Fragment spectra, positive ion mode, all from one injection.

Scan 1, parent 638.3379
**large (over 40%)** 621.3077 [C33H51O7P2+]
**medium (10 to 40%)** 335.1778; 453.1233 [C21H27O7P2+]; 509.1847 [C25H35O7P2+]; 565.2471 [C29H43O7P2+]; 638.3347 [C33H54NO7P2+ precursor]
**small (up to 10%)** 223.0523 [C11H12O3P+]; 271.2062 [C19H27O+]; 279.1153 [C15H20O3P+]; 397.0613
What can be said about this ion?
Tentative composition C33H54NO7P2+. Retention 289 s.
Candidates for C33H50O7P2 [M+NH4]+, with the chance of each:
CC(C)(C)c1ccc(OP2OCC3(CO2)COP(=O)(Oc2ccc(C(C)(C)C)cc2C(C)(C)C)OC3)c(C(C)(C)C)c1, p=39%
other, p=61%

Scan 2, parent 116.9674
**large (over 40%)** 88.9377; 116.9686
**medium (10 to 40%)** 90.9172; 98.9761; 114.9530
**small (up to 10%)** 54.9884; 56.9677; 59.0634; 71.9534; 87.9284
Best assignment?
Likely inorganic or metal-containing ion. Retention 243 s.

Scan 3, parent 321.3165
**large (over 40%)** 321.3166 [C22H41O+ precursor]
**medium (10 to 40%)** 69.0758; 238.9994; 303.3043 [C22H39+]
**small (up to 10%)** 55.0569; 95.0868 [C7H11+]; 111.1162 [C8H15+]
Which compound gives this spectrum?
Tentative composition C22H41O+. Retention 279 s.

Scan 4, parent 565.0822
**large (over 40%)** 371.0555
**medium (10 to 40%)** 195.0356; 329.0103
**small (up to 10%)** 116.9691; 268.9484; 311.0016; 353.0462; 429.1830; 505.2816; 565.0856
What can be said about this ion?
Candidate ion formulas, none certain: C16H27N2O16P2+ (score 0.24, explains 81%). Retention 236 s.

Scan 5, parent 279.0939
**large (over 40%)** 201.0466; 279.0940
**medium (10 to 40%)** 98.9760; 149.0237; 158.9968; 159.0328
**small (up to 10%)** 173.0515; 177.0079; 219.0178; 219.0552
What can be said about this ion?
[M+H]+ of C18H15OP: Triphenylphosphine oxide, O=P(c1ccccc1)(c1ccccc1)c1ccccc1, or an isomer much like it. Retention 225 s.

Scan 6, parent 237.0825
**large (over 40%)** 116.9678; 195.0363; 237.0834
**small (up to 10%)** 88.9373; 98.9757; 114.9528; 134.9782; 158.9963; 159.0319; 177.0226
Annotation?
Reads as calcium adduct ion (CaC8H21O3S+). Retention 240 s.

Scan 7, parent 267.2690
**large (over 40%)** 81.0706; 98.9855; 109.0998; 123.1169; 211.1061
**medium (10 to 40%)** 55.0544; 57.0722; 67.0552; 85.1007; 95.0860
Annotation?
By mass alone: 123.1169 C9H15+, 95.0860 C7H11+, 85.1007 C6H13+, 81.0706 C6H9+, 67.0552 C5H7+, 55.0544 C4H7+. Retention 226 s.

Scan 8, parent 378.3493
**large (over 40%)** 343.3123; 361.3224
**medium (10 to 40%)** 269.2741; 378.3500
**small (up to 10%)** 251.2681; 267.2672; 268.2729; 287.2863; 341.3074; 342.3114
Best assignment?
Tentative composition C21H46NO4+. What was isolated is the M+2 isotope of that ion. Retention 227 s.

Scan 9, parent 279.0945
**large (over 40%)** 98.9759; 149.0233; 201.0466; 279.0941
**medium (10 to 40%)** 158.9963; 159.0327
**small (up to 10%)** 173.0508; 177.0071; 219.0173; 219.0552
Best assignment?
[M+H]+ of C18H15OP: Triphenylphosphine oxide, O=P(c1ccccc1)(c1ccccc1)c1ccccc1, or an isomer much like it. Retention 253 s.

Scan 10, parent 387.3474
**large (over 40%)** 369.3384 [C23H45O3+]
**medium (10 to 40%)** 295.2975
**small (up to 10%)** 71.0878; 81.0709; 109.1031; 125.1293; 137.1285; 283.0159; 326.9339; 327.0805
What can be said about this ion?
Tentative composition C23H47O4+. This scan alone may not settle the call. Retention 285 s.

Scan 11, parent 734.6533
**large (over 40%)** 341.3060 [C21H41O3+]; 359.3162 [C21H43O4+]; 376.3433 [C21H46NO4+]
**medium (10 to 40%)** 267.2685 [C18H35O+]
**small (up to 10%)** 285.2769
Best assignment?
Tentative composition C42H88NO8+. Another ion of the same compound would help confirm this. Retention 228 s.

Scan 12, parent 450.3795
**large (over 40%)** 341.3056 [C21H41O3+]; 415.3425 [C24H47O5+]
**medium (10 to 40%)** 433.3540 [C24H49O6+]; 450.3799 [C24H52NO6+ precursor]
**small (up to 10%)** 59.0621; 131.0689; 267.2691; 433.2049
What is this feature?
Tentatively 3-(2,3-Dihydroxypropoxy)-2-hydroxypropyl stearate, CCCCCCCCCCCCCCCCCC(=O)OCC(O)COCC(O)CO or a related isomer (C24H48O6, [M+NH4]+). Retention 212 s.
Candidates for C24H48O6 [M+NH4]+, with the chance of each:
3-(2,3-Dihydroxypropoxy)-2-hydroxypropyl stearate, CCCCCCCCCCCCCCCCCC(=O)OCC(O)COCC(O)CO, p=65%
CC(C)CCCCCCCCCCCCCCC(=O)OCC(O)COCC(O)CO, p=9%
CCCCCCCCCCCCCCCCCC(=O)OC(CO)COCC(O)CO, p=4%
[2-(2,3-dihydroxypropoxy)-3-hydroxypropyl] octadecanoate, CCCCCCCCCCCCCCCCCC(=O)OCC(CO)OCC(O)CO, p=4%
other, p=18%

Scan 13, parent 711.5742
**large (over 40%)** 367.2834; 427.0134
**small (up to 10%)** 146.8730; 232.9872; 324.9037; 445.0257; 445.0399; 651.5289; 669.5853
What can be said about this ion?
Tentative composition C40H80NaO8+. Retention 201 s.

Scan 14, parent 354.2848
**large (over 40%)** 103.0765 [C5H11O2+]; 354.2856 [C17H40NO6+ precursor]
**medium (10 to 40%)** 59.0514; 88.0766; 175.1323 [C9H19O3+]; 294.0081
**small (up to 10%)** 232.9846; 233.9841; 319.2645; 337.3309
Identity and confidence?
Tentative composition C17H40NO6+. This scan alone may not settle the call. Retention 247 s.

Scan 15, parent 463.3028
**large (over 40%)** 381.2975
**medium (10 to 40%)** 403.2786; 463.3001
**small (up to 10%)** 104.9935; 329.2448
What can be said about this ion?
Candidate ion formulas, none certain: C22H43N2O8+ (score 0.09, explains 84%). Retention 229 s.

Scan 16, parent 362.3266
**large (over 40%)** 327.2900 [C20H39O3+]; 345.3013 [C20H41O4+]
**medium (10 to 40%)** 253.2525 [C17H33O+]
**small (up to 10%)** 57.0719; 71.0868; 85.1022; 95.0865; 123.1179; 271.2636 [C17H35O2+]; 362.3282 [C20H44NO4+ precursor]
Best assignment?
Likely the lipid MG 17:0 (C20H40O4, [M+NH4]+). Retention 198 s.

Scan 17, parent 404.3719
**large (over 40%)** 369.3366 [C23H45O3+]; 387.3481 [C23H47O4+]
**medium (10 to 40%)** 295.2993 [C20H39O+]
**small (up to 10%)** 57.0730; 85.1031; 95.0866; 137.1328; 277.2953; 313.3137; 404.3752 [C23H50NO4+ precursor]
Which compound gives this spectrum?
Tentatively the lipid MG 20:0 (C23H46O4, [M+NH4]+). Retention 287 s.

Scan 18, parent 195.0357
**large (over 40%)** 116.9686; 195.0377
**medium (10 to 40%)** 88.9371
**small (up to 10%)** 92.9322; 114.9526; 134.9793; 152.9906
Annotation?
Likely inorganic or metal-containing ion. Retention 199 s.

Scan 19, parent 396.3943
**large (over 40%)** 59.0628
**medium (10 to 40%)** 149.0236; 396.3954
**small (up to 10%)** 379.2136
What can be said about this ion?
Tentative composition C24H50N3O+. Another ion of the same compound would help confirm this. Much of the strong signal is not assigned to this ion. Retention 275 s.

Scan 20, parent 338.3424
**large (over 40%)** 338.3424 [C22H44NO+ precursor]
**medium (10 to 40%)** 256.2650 [C16H34NO+]; 280.0976
**small (up to 10%)** 57.0715; 59.0624; 195.0356; 279.0951; 303.3112; 321.2487; 321.3136
Annotation?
Tentatively N-cyclohexylhexadecanamide, CCCCCCCCCCCCCCCC(=O)NC1CCCCC1 or a related isomer (C22H43NO, [M+H]+). Retention 262 s.
Candidates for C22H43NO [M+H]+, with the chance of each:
N-cyclohexylhexadecanamide, CCCCCCCCCCCCCCCC(=O)NC1CCCCC1, p=62%
other, p=38%

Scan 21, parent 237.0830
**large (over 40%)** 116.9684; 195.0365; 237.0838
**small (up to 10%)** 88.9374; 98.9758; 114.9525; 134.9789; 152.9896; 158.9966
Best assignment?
Reads as calcium adduct ion (CaC8H21O3S+). Retention 263 s.

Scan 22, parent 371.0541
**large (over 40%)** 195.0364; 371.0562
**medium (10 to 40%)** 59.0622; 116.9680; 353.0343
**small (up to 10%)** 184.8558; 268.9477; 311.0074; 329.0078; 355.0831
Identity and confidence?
Likely metal adduct ion. This scan alone may not settle the call. Retention 200 s.

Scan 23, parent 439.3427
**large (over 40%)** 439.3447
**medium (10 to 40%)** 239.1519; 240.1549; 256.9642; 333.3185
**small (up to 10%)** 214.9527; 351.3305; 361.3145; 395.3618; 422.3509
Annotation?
Tentative composition C26H47O5+. This scan alone may not settle the call. Retention 248 s.

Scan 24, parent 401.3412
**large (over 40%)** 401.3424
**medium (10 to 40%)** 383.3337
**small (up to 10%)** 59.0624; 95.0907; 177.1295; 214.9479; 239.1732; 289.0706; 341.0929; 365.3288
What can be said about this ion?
Composition C27H45O2+; not identified further. Retention 236 s.

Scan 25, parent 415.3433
**large (over 40%)** 341.3051 [C21H41O3+]
**medium (10 to 40%)** 256.9657; 293.0115; 294.9974; 295.1981; 303.0897; 415.3398 [C24H47O5+ precursor]
**small (up to 10%)** 221.0889; 232.9761; 354.9104
Which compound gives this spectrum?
Tentative composition C24H47O5+. Retention 269 s.

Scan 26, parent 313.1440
**large (over 40%)** 91.0551 [C7H7+]; 149.0224; 205.0869 [C12H13O3+]
**small (up to 10%)** 59.0620; 65.0394; 137.0961; 296.1956
What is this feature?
[M+H]+ of C19H20O4; probably Benzyl butyl phthalate, CCCCOC(=O)c1ccccc1C(=O)OCc1ccccc1 or a near isomer. Retention 240 s.
Candidates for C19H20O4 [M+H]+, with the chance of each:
Benzyl butyl phthalate, CCCCOC(=O)c1ccccc1C(=O)OCc1ccccc1, p=46%
other, p=54%

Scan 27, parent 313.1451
**large (over 40%)** 91.0551 [C7H7+]; 149.0233 [C8H5O3+]
**medium (10 to 40%)** 205.0861 [C12H13O3+]; 313.1432 [C19H21O4+ precursor]
**small (up to 10%)** 59.0618; 121.0287; 239.0660; 239.0771; 277.2131; 295.2055
What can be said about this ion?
[M+H]+ of C19H20O4; probably Benzyl butyl phthalate, CCCCOC(=O)c1ccccc1C(=O)OCc1ccccc1 or a near isomer. Class: Benzene and substituted derivatives. Retention 264 s.
Candidates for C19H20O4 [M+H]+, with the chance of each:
Benzyl butyl phthalate, CCCCOC(=O)c1ccccc1C(=O)OCc1ccccc1, p=46%
other, p=54%

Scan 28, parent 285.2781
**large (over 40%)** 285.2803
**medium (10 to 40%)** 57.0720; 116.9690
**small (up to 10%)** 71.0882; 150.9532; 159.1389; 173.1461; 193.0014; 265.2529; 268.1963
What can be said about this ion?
Composition C18H37O2+; not identified further. Retention 229 s.

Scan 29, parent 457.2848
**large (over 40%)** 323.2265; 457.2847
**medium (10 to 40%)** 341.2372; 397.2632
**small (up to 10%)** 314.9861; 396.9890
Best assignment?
Mass differences fit C2H4O2 to 397.2632. Candidate ion formulas, none certain: C30H37N2O2+ (score 0.40, explains 75%). Retention 233 s.

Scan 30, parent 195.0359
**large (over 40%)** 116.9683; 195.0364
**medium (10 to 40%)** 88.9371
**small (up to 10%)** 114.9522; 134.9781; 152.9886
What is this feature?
Likely inorganic or metal-containing ion. Retention 240 s.

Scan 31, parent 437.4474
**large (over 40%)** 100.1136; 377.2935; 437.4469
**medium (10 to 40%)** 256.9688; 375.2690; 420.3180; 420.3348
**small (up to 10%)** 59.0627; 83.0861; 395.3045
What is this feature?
C28H57N2O+; most likely C28H56N2O as [M+H]+. No structure assigned. Retention 280 s.

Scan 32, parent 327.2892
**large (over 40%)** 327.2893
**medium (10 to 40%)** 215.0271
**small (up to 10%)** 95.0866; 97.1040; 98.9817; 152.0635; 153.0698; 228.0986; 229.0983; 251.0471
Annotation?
Composition C20H39O3+; not identified further. Another ion of the same compound would help confirm this. Retention 200 s.

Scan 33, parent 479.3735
**large (over 40%)** 479.3733 [C29H51O5+ precursor]
**medium (10 to 40%)** 153.0538; 419.3535 [C27H47O3+]; 461.3650 [C29H49O4+]
**small (up to 10%)** 165.0907 [C10H13O2+]; 279.1975 [C17H27O3+]; 293.2110 [C18H29O3+]; 314.9856; 335.2567 [C21H35O3+]; 391.3190 [C25H43O3+]
Annotation?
C29H51O5+; most likely C29H50O5 as [M+H]+. No structure assigned. Retention 257 s.

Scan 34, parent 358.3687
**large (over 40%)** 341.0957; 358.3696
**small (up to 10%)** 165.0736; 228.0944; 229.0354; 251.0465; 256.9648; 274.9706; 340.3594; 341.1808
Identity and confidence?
Tentative composition C22H48NO2+. This scan alone may not settle the call. Retention 234 s.

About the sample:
Organism or sample type: Homo sapiens
Study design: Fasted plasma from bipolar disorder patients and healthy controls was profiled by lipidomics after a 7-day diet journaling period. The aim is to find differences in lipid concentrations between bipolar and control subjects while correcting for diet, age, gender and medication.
Material: fasted plasma
Clinical group: bipolar disorder (type I)
Method: positive mode QTOF
Project: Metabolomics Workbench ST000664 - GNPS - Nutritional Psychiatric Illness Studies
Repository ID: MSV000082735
